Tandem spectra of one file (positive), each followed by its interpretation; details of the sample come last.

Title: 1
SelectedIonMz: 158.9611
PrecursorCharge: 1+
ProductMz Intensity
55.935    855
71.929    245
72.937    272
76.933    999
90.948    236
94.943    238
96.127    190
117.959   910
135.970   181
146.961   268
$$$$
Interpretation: Reads as inorganic or metal-containing ion. (p = 0.80). Observed at 12.2 min. Energy setting: 40.

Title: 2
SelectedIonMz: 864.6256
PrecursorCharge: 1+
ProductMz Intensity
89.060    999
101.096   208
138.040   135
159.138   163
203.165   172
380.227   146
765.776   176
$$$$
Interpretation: No confident match or formula. Observed at 12.2 min. Energy setting: 40.

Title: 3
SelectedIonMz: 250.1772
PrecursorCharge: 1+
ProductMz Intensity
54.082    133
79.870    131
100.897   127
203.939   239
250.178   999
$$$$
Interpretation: Ion formula C13H25NNaO2+; adduct and structure open. This ion alone may not settle the call. Observed at 12.2 min. Energy setting: 40.

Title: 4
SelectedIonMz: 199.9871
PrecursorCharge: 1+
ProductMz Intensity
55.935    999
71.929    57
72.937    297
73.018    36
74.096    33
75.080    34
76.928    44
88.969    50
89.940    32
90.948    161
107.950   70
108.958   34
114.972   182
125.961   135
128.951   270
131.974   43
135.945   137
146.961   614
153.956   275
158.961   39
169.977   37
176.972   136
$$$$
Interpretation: Reads as inorganic or metal-containing ion. (p = 0.80). Observed at 12.2 min. Energy setting: 40.

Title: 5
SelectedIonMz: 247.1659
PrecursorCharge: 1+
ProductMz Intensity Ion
124.087   999       C6H10N3+
148.087   81        C8H10N3+ loss of C4H9N3
$$$$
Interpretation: Ion formula probably C12H19N6+. (p = 0.74). Observed at 12.1 min. Energy setting: 40.

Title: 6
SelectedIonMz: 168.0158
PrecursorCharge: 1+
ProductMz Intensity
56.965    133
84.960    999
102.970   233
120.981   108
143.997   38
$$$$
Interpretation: Reads as inorganic or metal-containing ion. (p = 0.80). Observed at 12.1 min. Energy setting: 40.

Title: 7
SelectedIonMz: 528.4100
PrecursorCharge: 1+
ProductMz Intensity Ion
57.070    267       C4H9+
59.049    999       C3H7O+
89.060    167       C4H9O2+
103.075   91        C5H11O2+
115.112   104       C7H15O+
159.138   76        C9H19O2+
$$$$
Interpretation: C26H58NO9+; most likely C26H54O9 as [M+NH4]+. No structure assigned. Likely class: Organooxygen compounds. (p = 0.80). Observed at 12.1 min. Energy setting: 40.

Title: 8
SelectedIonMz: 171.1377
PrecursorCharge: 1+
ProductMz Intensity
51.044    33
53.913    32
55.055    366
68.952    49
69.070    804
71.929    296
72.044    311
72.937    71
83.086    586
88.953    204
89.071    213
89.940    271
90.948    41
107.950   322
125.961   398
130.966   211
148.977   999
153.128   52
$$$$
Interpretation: C10H19O2+; most likely C10H18O2 as [M+H]+. No structure assigned. Some main peaks are unassigned, so the spectrum may be mixed. Observed at 12.1 min. Energy setting: 40.

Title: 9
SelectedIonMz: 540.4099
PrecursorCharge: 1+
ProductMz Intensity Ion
57.034    999       C3H5O+
57.070    65        C4H9+
59.049    517       C3H7O+
64.058    32
81.070    37
89.060    130       C4H9O2+
92.076    83
99.080    149       C6H11O+
115.075   47        C6H11O2+
117.091   36
157.122   252       C9H17O2+
$$$$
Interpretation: C27H58NO9+; most likely C27H54O9 as [M+NH4]+. No structure assigned. Likely class: Organooxygen compounds. A better scan would help confirm this. (p = 0.84). Observed at 12.3 min. Energy setting: 40.
Ranked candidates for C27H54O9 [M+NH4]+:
C=CCOCC(C)OCC(C)OCC(C)OCC(C)OCC(C)OCC(C)OCC(C)OCC(C)O (in silico), p=0.16
none of these, p=0.84

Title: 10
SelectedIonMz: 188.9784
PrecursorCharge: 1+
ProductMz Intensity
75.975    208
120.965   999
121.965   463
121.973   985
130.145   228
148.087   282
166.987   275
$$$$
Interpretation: Reads as inorganic or metal-containing ion. (p = 0.80). Observed at 12.1 min. Energy setting: 40.

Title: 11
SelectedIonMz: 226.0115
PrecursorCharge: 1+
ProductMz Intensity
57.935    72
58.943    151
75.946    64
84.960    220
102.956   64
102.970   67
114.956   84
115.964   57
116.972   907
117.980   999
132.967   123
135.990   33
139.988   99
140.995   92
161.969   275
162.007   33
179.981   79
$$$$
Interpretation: Reads as inorganic or metal-containing ion. (p = 0.80). Observed at 12.0 min. Energy setting: 40.

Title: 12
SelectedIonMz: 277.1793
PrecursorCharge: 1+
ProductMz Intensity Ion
57.070    689       C4H9+
179.107   277       C11H15O2+ loss of C6H10O
219.137   62
235.170   999       C15H23O2+ loss of C2H2O
236.172   69
277.179   772       C17H25O3+ (precursor)
$$$$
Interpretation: Tentatively (2,6-ditert-butyl-4-formylphenyl) acetate, CC(=O)Oc1c(C(C)(C)C)cc(C=O)cc1C(C)(C)C or a related isomer (C17H24O3, [M+H]+). (p = 0.51). Observed at 12.1 min. Energy setting: 40.
Ranked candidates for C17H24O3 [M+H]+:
(2,6-ditert-butyl-4-formylphenyl) acetate, CC(=O)Oc1c(C(C)(C)C)cc(C=O)cc1C(C)(C)C, p=0.21
(2,4-ditert-butyl-6-formylphenyl) acetate, CC(=O)Oc1c(C=O)cc(C(C)(C)C)cc1C(C)(C)C, p=0.05
(3,6-ditert-butyl-2-formylphenyl) acetate, CC(=O)Oc1c(C(C)(C)C)ccc(C(C)(C)C)c1C=O, p=0.03
CC(=O)OC=C1C=C(C(C)(C)C)C(=O)C(C(C)(C)C)=C1, p=0.03
none of these, p=0.68

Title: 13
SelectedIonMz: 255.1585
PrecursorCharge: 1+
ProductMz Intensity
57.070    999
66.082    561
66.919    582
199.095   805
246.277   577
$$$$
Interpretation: Ion formula probably C14H23O4+. A better scan would help confirm this. Observed at 12.0 min. Energy setting: 40.

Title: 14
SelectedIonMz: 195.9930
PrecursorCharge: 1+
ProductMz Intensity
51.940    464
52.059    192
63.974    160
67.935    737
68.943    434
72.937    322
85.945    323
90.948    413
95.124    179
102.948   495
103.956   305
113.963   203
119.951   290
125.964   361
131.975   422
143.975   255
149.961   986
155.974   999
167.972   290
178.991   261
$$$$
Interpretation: Reads as inorganic or metal-containing ion. (p = 0.80). Observed at 12.1 min. Energy setting: 40.

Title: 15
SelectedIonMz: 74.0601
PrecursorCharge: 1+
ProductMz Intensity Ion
56.050    366       C3H6N+ loss of H2O
57.034    27        C3H5O+ loss of NH3
74.060    999       C3H8NO+ (precursor)
$$$$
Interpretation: [M+H]+ of C3H7NO; best candidate, uncertain: Aminoacetone, CC(=O)CN. (p = 0.52). Observed at 12.2 min. Energy setting: 40.
Ranked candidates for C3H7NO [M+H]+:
Aminoacetone, CC(=O)CN, p=0.52
none of these, p=0.48

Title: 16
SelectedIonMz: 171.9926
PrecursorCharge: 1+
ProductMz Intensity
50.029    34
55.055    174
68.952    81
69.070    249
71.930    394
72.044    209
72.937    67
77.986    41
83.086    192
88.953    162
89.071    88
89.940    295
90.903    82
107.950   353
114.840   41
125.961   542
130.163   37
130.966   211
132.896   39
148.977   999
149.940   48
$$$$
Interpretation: Reads as inorganic or metal-containing ion. (p = 0.80). Observed at 12.1 min. Energy setting: 40.

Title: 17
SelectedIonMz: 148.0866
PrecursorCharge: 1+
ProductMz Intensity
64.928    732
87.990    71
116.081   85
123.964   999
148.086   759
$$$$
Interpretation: Reads as inorganic or metal-containing ion. A better scan would help confirm this. (p = 0.78). Observed at 12.3 min. Energy setting: 40.

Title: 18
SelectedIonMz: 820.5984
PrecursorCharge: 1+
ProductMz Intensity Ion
57.070    369       C4H9+
59.049    999       C3H7O+
89.059    407       C4H9O2+
101.096   105       C6H13O+
103.075   103       C5H11O2+
118.921   55
145.122   61        C8H17O2+
154.082   57
159.138   211       C9H19O2+
246.748   48
285.729   52
579.328   61
603.245   60
$$$$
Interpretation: Ion formula probably C40H86NO15+. (p = 0.62). Observed at 12.3 min. Energy setting: 40.

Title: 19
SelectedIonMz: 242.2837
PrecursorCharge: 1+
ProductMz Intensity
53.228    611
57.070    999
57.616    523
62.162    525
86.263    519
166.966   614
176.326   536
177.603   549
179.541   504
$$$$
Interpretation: Ion formula probably C16H36N+. A better scan would help confirm this. Some main peaks are unassigned, so the spectrum may be mixed. Observed at 12.1 min. Energy setting: 40.

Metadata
Species: Canis lupus familiaris
MS platform: Thermo Q Exactive Orbitrap
This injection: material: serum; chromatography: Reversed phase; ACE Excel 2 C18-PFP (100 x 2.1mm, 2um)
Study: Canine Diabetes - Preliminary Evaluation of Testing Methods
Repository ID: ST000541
